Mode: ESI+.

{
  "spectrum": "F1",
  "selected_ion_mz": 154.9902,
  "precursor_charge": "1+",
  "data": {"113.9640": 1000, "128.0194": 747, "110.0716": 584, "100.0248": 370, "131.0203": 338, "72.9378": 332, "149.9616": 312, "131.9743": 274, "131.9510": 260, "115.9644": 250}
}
Reads as inorganic or metal-containing ion. This scan alone may not settle the call. (p = 0.78). Retention 12 s.

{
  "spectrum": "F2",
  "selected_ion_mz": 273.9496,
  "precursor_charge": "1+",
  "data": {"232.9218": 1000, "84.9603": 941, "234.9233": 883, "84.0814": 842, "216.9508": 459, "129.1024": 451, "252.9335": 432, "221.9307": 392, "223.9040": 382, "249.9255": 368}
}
Reads as inorganic or metal-containing ion. (p = 0.80). Retention 12 s.

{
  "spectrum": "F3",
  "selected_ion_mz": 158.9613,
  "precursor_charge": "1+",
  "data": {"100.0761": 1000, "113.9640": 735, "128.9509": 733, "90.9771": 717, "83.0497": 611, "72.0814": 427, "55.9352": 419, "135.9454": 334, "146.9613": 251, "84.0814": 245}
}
Reads as inorganic or metal-containing ion. This scan alone may not settle the call. (p = 0.78). Retention 13 s.

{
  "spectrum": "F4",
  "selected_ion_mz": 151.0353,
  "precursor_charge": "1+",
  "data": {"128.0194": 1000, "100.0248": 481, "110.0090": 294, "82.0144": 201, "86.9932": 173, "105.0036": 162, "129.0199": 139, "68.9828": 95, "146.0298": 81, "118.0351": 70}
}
Probably not a sample metabolite as such: magnesium adduct ion, MgC5H7N2O2+. (p = 0.79). Retention 13 s.

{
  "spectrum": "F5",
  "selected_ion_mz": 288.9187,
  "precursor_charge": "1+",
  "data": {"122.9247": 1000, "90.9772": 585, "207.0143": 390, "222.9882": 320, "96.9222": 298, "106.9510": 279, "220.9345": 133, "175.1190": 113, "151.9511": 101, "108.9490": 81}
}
Reads as inorganic or metal-containing ion. (p = 0.80). Retention 14 s.

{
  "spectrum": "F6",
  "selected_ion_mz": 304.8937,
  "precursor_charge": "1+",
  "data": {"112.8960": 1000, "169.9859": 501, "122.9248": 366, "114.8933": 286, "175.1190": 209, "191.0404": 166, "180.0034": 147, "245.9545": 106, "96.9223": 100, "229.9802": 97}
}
Reads as inorganic or metal-containing ion. This scan alone may not settle the call. (p = 0.75). Retention 14 s.

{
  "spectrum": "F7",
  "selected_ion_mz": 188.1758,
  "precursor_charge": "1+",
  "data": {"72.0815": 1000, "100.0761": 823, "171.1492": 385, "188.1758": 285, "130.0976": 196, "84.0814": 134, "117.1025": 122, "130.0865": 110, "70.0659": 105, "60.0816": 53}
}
Likely N1-Acetylspermidine, CC(=O)NCCCNCCCCN (C9H21N3O, [M+H]+). Likely class: Carboximidic acids and derivatives. (p = 0.78). Retention 14 s.
Chance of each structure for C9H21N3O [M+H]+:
  N1-Acetylspermidine, CC(=O)NCCCNCCCCN: 78%
  N8-Acetylspermidine, CC(=O)NCCCCNCCCN: 3%
  not listed: 19%
Peak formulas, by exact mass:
  60.0816 C3H10N+
  70.0659 C4H8N+
  72.0815 C4H10N+
  84.0814 C5H10N+
  100.0761 C5H10NO+
  117.1025 C5H13N2O+
  130.0976 C5H12N3O+
  171.1492 C9H19N2O+
  188.1758 C9H22N3O+ (precursor)

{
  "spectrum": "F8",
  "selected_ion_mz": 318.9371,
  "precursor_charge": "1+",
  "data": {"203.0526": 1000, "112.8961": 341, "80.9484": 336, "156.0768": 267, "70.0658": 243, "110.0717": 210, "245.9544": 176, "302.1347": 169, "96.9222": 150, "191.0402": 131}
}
Small ions: 110.0717 C5H8N3+. No confident formula. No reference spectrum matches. Retention 15 s.

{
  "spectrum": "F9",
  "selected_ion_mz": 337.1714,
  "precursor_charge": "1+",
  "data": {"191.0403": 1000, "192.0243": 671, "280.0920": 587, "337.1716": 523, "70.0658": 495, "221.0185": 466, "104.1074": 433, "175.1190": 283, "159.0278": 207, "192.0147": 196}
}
The ion is C12H25N4O7+. This scan alone may not settle the call. Retention 15 s.

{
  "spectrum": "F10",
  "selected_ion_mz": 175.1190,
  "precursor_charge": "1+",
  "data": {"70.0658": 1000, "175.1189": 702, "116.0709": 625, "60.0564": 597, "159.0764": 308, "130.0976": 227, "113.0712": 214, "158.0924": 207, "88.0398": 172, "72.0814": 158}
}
[M+H]+ of C6H14N4O2; best candidate, uncertain: Arginine, NC(N)=NCCCC(N)C(=O)O. Likely class: Carboxylic acids and derivatives. (p = 0.67). Retention 15 s.
Chance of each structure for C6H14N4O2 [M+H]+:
  Arginine, NC(N)=NCCCC(N)C(=O)O: 67%
  not listed: 33%
Peak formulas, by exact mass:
  70.0658 C4H8N+
  72.0814 C4H10N+
  88.0398 C3H6NO2+
  113.0712 C5H9N2O+
  116.0709 C5H10NO2+
  130.0976 C5H12N3O+
  158.0924 C6H12N3O2+
  175.1189 C6H15N4O2+ (precursor)

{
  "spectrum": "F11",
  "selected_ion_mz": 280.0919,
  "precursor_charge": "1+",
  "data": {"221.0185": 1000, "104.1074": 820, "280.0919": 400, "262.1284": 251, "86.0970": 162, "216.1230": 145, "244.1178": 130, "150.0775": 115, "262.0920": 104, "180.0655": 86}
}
Likely Glycero-3-phosphocholine, C[N+](C)(C)CCOP(=O)([O-])OCC(O)CO (C8H20NO6P, [M+Na]+). Likely class: Glycerophospholipids. (p = 0.79). Retention 15 s.
Chance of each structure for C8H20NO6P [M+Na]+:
  Glycero-3-phosphocholine, C[N+](C)(C)CCOP(=O)([O-])OCC(O)CO: 79%
  not listed: 21%
Peak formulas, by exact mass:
  86.0970 C5H12N+
  104.1074 C5H14NO+ choline
  221.0185 C5H11NaO6P+
  280.0919 C8H20NNaO6P+ (precursor)

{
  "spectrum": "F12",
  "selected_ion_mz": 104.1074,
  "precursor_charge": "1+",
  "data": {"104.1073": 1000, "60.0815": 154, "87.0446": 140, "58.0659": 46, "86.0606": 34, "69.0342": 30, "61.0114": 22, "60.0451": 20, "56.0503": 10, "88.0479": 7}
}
C5H14NO, seen as [M]+; assigned to Choline, C[N+](C)(C)CCO. Retention 16 s.

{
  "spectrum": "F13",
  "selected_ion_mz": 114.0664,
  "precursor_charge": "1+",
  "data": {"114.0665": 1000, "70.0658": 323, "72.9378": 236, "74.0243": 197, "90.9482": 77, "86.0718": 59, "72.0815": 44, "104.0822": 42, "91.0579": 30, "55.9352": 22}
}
The ion is C4H8N3O+. Retention 18 s.

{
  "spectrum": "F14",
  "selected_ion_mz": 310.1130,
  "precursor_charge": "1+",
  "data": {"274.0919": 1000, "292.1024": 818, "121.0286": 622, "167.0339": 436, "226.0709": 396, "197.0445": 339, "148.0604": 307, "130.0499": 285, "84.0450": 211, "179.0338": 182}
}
[M+H]+ of C11H19NO9; best candidate, uncertain: N-acetylneuraminate, CC(=O)NC1C(O)CC(O)(C(=O)O)OC1C(O)C(O)CO. Likely class: Organooxygen compounds. (p = 0.63). Retention 18 s.
Chance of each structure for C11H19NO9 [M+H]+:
  N-acetylneuraminate, CC(=O)NC1C(O)CC(O)(C(=O)O)OC1C(O)C(O)CO: 63%
  Aceneuramic acid, CC(=O)NC(C(O)CC(=O)C(=O)O)C(O)C(O)C(O)CO: 8%
  CC(=O)NC(C(O)C(O)CO)C1OC(O)(C(=O)O)CC1O: 4%
  CC(=O)NC1C(O)CC2(OC1C(O)C(O)CO)OC2(O)O: 3%
  not listed: 22%
Peak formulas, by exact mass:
  84.0450 C4H6NO+
  121.0286 C7H5O2+
  130.0499 C5H8NO3+
  148.0604 C5H10NO4+
  167.0339 C8H7O4+
  179.0338 C9H7O4+
  197.0445 C9H9O5+
  226.0709 C10H12NO5+
  274.0919 C11H16NO7+
  292.1024 C11H18NO8+

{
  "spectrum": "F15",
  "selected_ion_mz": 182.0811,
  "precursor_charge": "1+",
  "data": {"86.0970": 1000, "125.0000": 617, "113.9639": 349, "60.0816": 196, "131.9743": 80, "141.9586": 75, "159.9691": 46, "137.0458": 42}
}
The ion is C9H12NO3+. Retention 18 s.

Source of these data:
Organism: Homo sapiens
MS platform: Q Exactive
Study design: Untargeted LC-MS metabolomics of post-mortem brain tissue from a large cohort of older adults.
Material: brain tissue
Study: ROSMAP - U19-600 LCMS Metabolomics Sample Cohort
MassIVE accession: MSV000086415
